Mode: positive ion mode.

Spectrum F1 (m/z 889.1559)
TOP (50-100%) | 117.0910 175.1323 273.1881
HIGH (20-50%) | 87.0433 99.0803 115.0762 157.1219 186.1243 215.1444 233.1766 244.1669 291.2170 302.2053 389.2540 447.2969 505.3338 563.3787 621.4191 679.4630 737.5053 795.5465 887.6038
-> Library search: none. Formula: undetermined. By mass alone: 117.0910 C6H13O2+, 99.0803 C6H11O+. It comes off at 559 s.

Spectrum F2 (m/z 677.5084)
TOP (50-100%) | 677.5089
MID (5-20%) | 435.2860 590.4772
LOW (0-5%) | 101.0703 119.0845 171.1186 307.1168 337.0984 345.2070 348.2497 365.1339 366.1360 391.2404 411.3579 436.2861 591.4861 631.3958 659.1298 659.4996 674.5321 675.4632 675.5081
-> Ion formula probably C37H70N2NaO7+. This scan alone may not settle the call. It comes off at 562 s.

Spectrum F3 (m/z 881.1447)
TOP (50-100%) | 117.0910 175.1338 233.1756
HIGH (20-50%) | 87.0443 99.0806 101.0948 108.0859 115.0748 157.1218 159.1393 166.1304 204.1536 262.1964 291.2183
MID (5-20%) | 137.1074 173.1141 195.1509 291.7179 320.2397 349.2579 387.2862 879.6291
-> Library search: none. Formula: undetermined. By mass alone: 137.1074 C8H13N2+, 117.0910 C6H13O2+, 99.0806 C6H11O+, 87.0443 C4H7O2+. It comes off at 561 s.

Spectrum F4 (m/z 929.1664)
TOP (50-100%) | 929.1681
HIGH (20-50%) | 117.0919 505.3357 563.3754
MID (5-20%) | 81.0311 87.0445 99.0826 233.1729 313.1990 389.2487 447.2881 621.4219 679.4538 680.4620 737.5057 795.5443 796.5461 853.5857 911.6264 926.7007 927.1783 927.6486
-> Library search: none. Formula: undetermined. By mass alone: 87.0445 C4H7O2+. It comes off at 571 s.

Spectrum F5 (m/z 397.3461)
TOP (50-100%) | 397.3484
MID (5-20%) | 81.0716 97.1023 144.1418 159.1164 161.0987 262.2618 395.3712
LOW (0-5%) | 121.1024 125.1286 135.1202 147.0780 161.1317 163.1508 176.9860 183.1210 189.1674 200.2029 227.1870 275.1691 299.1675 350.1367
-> Ion formula probably C28H45O+. This scan alone may not settle the call. It comes off at 564 s.

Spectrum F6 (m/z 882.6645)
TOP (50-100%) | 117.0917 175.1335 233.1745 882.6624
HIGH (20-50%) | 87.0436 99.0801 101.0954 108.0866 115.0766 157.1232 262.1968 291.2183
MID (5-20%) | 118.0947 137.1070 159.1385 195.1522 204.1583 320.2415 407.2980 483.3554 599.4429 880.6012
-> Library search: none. Formula: undetermined. By mass alone: 159.1385 C9H19O2+, 137.1070 C8H13N2+, 99.0801 C6H11O+. It comes off at 565 s.

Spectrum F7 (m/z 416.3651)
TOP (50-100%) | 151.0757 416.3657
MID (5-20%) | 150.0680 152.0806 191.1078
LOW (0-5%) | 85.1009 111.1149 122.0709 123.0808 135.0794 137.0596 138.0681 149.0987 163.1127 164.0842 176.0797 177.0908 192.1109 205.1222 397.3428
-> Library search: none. Ranked ion formulas (unconfirmed): C24H51NO2P+ (58% of fragment height). By mass alone: 151.0757 C9H11O2+. It comes off at 564 s.

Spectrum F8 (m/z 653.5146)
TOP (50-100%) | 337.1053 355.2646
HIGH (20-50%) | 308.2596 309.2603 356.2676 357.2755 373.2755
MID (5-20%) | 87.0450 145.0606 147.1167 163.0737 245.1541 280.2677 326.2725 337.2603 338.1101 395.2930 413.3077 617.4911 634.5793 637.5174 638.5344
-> Likely formula C42H68O5 ([M+H]+, ion C42H69O5+). It comes off at 564 s.

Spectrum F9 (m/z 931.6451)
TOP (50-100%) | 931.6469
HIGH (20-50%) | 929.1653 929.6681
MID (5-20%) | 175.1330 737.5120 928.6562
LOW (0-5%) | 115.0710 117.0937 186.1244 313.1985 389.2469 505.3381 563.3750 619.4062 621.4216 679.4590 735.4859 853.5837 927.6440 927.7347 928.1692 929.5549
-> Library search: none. Formula: undetermined. It comes off at 568 s.

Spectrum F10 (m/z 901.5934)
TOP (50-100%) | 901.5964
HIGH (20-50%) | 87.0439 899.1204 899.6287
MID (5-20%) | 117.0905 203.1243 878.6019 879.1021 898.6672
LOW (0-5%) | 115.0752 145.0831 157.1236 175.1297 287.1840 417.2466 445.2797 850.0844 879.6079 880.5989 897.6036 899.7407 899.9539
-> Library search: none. Formula: undetermined. By mass alone: 115.0752 C6H11O2+, 87.0439 C4H7O2+. It comes off at 571 s.

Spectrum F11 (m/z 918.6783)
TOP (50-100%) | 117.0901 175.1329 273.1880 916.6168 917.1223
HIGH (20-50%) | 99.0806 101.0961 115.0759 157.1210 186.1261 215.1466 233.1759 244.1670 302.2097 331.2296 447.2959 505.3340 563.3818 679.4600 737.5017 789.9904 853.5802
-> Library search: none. Formula: undetermined. By mass alone: 115.0759 C6H11O2+, 101.0961 C6H13O+, 99.0806 C6H11O+. It comes off at 571 s.

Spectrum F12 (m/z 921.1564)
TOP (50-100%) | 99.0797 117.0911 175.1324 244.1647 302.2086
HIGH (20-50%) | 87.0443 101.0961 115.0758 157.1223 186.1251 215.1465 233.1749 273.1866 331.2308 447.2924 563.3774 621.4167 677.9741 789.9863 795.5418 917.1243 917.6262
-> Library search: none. Formula: undetermined. By mass alone: 157.1223 C9H17O2+, 117.0911 C6H13O2+, 115.0758 C6H11O2+, 101.0961 C6H13O+, 87.0443 C4H7O2+. It comes off at 570 s.

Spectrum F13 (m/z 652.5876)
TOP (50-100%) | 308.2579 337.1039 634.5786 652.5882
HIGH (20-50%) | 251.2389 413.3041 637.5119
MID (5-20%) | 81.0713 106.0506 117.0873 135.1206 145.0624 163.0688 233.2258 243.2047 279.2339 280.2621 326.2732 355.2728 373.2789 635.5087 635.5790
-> Tentatively the lipid Cer 40:2;O4 (C40H77NO5, [M+H]+). It comes off at 565 s.

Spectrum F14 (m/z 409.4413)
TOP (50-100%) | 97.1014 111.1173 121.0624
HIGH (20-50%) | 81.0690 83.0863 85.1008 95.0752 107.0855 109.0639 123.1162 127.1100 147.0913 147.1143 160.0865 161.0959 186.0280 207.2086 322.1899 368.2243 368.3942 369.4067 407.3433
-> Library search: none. Formula: undetermined. By mass alone: 147.0913 C9H11N2+, 111.1173 C8H15+, 107.0855 C8H11+, 97.1014 C7H13+, 85.1008 C6H13+. It comes off at 566 s.

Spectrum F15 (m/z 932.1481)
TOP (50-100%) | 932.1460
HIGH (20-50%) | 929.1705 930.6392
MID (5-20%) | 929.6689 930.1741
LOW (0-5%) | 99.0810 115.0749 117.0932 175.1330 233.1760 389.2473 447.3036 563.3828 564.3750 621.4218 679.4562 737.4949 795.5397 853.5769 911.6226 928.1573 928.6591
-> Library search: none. Formula: undetermined. By mass alone: 99.0810 C6H11O+. It comes off at 569 s.

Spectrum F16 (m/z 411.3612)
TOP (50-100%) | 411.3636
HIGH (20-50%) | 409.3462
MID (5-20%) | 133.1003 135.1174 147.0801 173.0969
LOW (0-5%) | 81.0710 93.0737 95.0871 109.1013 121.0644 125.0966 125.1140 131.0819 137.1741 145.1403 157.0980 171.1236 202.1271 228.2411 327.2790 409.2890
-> Ion formula probably C29H47O+. This scan alone may not settle the call. It comes off at 559 s.

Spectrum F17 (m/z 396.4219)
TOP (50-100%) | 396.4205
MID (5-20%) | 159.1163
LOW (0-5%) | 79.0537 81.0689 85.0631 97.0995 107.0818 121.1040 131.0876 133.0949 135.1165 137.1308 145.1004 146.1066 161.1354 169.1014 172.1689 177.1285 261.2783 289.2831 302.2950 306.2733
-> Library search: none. Formula: undetermined. By mass alone: 169.1014 C13H13+, 135.1165 C10H15+, 107.0818 C3H11N2O2+. It comes off at 562 s.

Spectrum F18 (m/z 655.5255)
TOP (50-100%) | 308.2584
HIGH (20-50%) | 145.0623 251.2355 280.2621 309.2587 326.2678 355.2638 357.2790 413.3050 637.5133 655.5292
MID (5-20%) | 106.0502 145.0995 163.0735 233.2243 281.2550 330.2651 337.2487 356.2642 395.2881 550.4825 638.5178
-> [M+H]+ of C37H70N2O7; a weak lead is CC(C)CCCCCCCCCCCC(=O)OC(CCCCCCCCCCCC(C)C)CC(=O)NCC(=O)NC(CO)C(=O)O or something close to it. Class: Carboxylic acids and derivatives. It comes off at 563 s.
Chance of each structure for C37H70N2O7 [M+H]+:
  CC(C)CCCCCCCCCCCC(=O)OC(CCCCCCCCCCCC(C)C)CC(=O)NCC(=O)NC(CO)C(=O)O (0.26)
  NAGlySer 15:0/17:0, CCCCCCCCCCCCCCC(=O)OC(CCCCCCCC)CCCCCCCC(=O)NCC(=O)NC(CO)C(=O)O (0.05)
  something else (0.69)
Assigned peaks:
  655.5292: precursor
  550.4825: C34H64NO4+
  357.2790: C24H37O2+
  355.2638: C24H35O2+
  337.2487: C19H33N2O3+
  330.2651: C18H36NO4+
  309.2587: C23H33+
  308.2584: C19H34NO2+
  106.0502: C3H8NO3+

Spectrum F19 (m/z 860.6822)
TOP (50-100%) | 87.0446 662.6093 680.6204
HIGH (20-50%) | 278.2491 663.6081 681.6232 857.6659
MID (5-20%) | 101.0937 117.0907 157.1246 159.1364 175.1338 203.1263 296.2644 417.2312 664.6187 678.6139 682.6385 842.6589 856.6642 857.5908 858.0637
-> Ion formula probably C48H94NO11+. It comes off at 565 s.
Assigned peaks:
  680.6204: C42H82NO5+
  663.6081: C46H79O2+
  662.6093: C42H80NO4+
  278.2491: C18H32NO+
  175.1338: C9H19O3+
  117.0907: C6H13O2+
  87.0446: C4H7O2+

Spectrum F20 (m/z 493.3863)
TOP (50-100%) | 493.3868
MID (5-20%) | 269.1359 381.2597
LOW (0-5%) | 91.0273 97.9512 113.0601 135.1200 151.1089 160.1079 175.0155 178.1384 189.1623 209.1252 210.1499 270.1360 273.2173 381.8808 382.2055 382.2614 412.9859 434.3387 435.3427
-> Ion formula probably C28H54NaO5+. It comes off at 569 s.

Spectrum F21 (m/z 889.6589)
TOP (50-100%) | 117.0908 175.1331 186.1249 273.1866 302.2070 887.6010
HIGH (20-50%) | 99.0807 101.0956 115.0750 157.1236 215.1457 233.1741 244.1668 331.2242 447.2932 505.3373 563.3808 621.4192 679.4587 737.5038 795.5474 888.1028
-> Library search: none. Formula: undetermined. By mass alone: 117.0908 C6H13O2+, 115.0750 C6H11O2+, 99.0807 C6H11O+. It comes off at 561 s.

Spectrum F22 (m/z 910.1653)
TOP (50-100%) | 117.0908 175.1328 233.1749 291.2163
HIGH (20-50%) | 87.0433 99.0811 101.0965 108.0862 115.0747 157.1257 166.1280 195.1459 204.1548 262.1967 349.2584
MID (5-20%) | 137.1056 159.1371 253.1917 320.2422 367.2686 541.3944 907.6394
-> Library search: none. Formula: undetermined. By mass alone: 117.0908 C6H13O2+, 101.0965 C6H13O+. It comes off at 572 s.

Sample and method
Species: Homo sapiens
Acquired on: maXis
Study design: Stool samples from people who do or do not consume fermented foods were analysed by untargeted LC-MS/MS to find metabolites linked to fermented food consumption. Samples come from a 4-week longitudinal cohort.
Sample metadata: material: feces
Dataset: Danone fermentation study
Keywords: fecal, fermentation, fermented foods
